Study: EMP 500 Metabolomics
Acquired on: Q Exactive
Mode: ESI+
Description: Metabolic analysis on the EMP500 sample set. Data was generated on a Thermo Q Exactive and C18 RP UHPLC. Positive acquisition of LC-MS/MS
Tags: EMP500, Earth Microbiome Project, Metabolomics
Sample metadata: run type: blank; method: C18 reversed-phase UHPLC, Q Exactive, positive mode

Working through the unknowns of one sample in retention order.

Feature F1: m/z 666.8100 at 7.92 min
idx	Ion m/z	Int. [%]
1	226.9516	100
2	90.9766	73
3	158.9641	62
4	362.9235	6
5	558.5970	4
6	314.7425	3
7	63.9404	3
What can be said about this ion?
Reads as inorganic or metal-containing ion.

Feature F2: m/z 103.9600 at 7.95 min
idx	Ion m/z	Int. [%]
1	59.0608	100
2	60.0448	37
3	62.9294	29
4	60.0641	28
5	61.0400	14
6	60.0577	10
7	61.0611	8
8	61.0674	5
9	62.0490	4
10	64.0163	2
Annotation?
No confident match or formula.

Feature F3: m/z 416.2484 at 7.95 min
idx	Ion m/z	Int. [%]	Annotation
1	73.0286	100	C3H5O2+
2	89.0598	93	C4H9O2+
3	133.0859	69
4	80.9478	37
5	177.1125	30	C8H17O4+
6	371.2257	22
7	205.1074	6	C9H17O5+
8	399.2202	6
9	390.7906	5
10	203.1730	5
Which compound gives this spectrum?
C17H38NO10+; most likely C17H34O10 as [M+NH4]+. No structure assigned. Likely class: Carboxylic acids and derivatives.
Chance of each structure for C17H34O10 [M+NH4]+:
  0.21 O=COCCOCCOCCOCCOCCOCCOCCOCCO (in silico)
  0.79 other

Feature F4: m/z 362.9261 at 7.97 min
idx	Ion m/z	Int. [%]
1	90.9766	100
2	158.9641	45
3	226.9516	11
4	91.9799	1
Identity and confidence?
Likely salt cluster ion: C5H5O10Na6+.

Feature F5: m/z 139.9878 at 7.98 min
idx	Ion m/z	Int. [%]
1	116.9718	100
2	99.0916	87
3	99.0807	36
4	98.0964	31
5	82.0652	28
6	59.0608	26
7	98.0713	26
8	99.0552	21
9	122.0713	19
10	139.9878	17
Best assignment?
Not annotated.

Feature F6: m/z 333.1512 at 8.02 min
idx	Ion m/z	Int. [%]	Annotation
1	333.1511	100	C13H26NaO8+ precursor
2	91.0539	12	C7H7+
3	240.2681	2
4	320.1181	2
5	177.9398	2
6	73.0504	2
7	58.0652	1
Which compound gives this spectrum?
Likely O=COCCOCCOCCOCCOCCOCCO (C13H26O8, [M+Na]+). Likely class: Carboxylic acids and derivatives. This ion alone may not settle the call.

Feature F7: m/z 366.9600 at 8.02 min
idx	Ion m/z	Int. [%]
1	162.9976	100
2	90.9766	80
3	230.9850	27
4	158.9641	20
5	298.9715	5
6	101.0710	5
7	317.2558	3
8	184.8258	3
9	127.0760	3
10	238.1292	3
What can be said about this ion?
Reads as inorganic or metal-containing ion.

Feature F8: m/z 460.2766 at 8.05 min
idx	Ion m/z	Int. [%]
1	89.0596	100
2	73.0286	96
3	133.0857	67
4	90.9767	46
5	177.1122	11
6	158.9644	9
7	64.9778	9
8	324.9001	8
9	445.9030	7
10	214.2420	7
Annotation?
Low-mass fragments fit 89.0596 C4H9O2+, 73.0286 C3H5O2+.

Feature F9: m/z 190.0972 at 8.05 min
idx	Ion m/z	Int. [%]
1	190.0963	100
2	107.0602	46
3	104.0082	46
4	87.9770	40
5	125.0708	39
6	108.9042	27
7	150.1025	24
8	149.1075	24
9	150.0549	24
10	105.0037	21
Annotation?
Ion formula probably C10H12N3O+.

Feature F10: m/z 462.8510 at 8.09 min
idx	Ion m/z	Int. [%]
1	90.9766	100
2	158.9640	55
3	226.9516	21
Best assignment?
Likely salt cluster ion: C4H8O10Cl2Na6K+.

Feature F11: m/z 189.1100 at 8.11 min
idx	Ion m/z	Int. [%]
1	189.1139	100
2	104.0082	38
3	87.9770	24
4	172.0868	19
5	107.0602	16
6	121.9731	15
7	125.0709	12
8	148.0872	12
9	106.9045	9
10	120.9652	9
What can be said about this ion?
Low-mass fragments fit 107.0602 C6H7N2+.

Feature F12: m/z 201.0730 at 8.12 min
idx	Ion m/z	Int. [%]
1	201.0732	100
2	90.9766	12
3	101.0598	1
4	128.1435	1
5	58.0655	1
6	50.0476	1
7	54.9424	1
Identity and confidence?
Low-mass fragments fit 101.0598 C5H9O2+.

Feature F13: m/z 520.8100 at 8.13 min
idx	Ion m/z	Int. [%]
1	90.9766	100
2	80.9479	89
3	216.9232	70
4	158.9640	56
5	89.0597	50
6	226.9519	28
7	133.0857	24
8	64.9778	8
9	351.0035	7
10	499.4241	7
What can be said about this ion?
Reads as inorganic or metal-containing ion.

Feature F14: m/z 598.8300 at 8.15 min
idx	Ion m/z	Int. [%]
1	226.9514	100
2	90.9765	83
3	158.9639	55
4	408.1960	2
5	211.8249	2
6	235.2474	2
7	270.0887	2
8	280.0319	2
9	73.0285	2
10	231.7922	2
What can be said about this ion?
Reads as inorganic or metal-containing ion.

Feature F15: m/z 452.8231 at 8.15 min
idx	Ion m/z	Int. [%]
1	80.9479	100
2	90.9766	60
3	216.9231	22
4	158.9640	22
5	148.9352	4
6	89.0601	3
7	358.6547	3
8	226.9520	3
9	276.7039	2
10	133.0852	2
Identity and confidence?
Reads as inorganic or metal-containing ion.

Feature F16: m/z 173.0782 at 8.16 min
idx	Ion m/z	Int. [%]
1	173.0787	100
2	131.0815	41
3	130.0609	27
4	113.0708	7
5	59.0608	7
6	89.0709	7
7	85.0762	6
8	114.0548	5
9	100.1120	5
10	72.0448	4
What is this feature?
Low-mass fragments fit 131.0815 C5H11N2O2+, 114.0548 C5H8NO2+, 113.0708 C5H9N2O+.

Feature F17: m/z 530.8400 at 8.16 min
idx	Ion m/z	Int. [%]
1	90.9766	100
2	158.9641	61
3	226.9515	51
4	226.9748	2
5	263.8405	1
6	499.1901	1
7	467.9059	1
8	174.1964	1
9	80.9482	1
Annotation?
Likely salt cluster ion: C5H9O12Cl2Na7K+.

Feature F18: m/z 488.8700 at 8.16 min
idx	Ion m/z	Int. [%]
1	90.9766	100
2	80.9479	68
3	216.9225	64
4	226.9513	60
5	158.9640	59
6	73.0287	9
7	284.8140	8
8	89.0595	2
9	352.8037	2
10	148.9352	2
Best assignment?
Reads as inorganic or metal-containing ion.

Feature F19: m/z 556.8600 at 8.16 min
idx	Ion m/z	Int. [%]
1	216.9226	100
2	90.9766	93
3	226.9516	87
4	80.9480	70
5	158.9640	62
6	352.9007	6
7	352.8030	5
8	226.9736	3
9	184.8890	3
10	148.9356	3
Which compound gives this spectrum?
Reads as inorganic or metal-containing ion.

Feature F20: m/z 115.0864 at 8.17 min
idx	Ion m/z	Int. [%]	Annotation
1	73.0762	100	C3H9N2+ (loss of C2H2O)
2	56.0499	32	C3H6N+ (loss of C2H5NO)
3	59.0608	30	C2H7N2+ (loss of C3H4O)
4	74.0602	11	C3H8NO+ (loss of C2H3N)
5	115.0866	9	C5H11N2O+ precursor
6	58.0655	5	C3H8N+ (loss of C2H3NO)
7	60.0448	3
8	70.0653	3
9	72.0810	2
10	57.0339	2
What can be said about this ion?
C5H11N2O+; most likely C5H10N2O as [M+H]+. No structure assigned.
Chance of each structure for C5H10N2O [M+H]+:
  0.10 N-(1-aminopropylidene)acetamide, CCC(N)=NC(C)=O
  0.05 N-ethanimidoyl-N-methylacetamide, CC(=N)N(C)C(C)=O
  0.85 other

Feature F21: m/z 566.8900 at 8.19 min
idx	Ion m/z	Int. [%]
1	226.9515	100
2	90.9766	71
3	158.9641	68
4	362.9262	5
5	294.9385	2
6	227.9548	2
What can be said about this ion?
Reads as inorganic or metal-containing ion.

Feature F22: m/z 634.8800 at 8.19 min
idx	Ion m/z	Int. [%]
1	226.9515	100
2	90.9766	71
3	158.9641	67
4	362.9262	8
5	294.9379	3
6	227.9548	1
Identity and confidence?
Reads as inorganic or metal-containing ion.

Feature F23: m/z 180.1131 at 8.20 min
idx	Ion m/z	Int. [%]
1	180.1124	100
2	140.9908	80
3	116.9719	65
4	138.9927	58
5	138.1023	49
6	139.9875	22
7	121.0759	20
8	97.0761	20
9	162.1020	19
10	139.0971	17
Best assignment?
C9H14N3O+; most likely C9H13N3O as [M+H]+. No structure assigned.

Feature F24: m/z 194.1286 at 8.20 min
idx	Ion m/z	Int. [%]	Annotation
1	194.1301	100	C10H16N3O+ precursor
2	135.0441	99
3	152.1181	65	C8H14N3+ (loss of C2H2O)
4	135.1167	50
5	135.0915	43	C8H11N2+ (loss of C2H5NO)
6	58.0656	30	C3H8N+
7	111.0917	29	C6H11N2+ (loss of C4H5NO)
8	136.0864	27	C7H10N3+ (loss of C3H6O)
9	93.0698	21	C7H9+
10	176.0819	20
Which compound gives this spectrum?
C10H16N3O+; most likely C10H15N3O as [M+H]+. No structure assigned.

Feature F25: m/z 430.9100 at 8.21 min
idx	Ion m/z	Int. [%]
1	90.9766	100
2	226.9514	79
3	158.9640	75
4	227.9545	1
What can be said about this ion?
Reads as inorganic or metal-containing ion.

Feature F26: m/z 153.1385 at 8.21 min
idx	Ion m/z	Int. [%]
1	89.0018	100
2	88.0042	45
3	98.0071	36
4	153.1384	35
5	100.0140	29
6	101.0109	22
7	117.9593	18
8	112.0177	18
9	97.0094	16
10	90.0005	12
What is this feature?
Ion formula probably C9H17N2+. This scan alone may not settle the call. Much of the strong signal is not assigned to this ion.

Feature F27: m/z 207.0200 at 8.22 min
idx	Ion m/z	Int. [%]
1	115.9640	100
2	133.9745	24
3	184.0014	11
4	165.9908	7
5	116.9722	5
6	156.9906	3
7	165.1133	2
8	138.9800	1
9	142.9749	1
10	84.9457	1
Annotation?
Reads as inorganic or metal-containing ion. This scan alone may not settle the call.

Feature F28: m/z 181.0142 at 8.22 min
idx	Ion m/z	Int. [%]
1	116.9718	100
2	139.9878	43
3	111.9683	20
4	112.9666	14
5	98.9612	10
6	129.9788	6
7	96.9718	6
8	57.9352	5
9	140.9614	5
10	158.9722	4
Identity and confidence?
Reads as inorganic or metal-containing ion.

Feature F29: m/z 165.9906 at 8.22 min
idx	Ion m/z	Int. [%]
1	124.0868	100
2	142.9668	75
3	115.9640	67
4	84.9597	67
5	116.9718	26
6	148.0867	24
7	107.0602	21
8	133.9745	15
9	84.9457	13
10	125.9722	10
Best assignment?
Reads as inorganic or metal-containing ion. This scan alone may not settle the call.

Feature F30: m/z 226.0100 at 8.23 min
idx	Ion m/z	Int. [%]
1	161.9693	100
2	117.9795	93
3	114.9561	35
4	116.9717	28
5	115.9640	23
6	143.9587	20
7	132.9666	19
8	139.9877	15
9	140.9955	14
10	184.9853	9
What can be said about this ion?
Reads as inorganic or metal-containing ion.
